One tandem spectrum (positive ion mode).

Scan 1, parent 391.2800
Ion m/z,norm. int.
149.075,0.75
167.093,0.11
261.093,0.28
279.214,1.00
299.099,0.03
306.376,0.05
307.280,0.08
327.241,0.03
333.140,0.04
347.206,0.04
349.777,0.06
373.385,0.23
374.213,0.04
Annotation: Tentative composition C24H39O4+. A better scan would help confirm this. Some main peaks are unassigned, so the spectrum may be mixed. RT 8 s.

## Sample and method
Sample origin: Homo sapiens
MS platform: LTQ Orbitrap Velos
Preparation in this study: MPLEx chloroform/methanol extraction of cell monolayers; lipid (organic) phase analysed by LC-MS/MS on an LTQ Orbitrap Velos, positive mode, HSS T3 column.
Time: 12 h
Treatment: mock infection
Method: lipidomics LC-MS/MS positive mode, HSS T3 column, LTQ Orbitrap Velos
Material: primary human airway epithelial cells
Dataset: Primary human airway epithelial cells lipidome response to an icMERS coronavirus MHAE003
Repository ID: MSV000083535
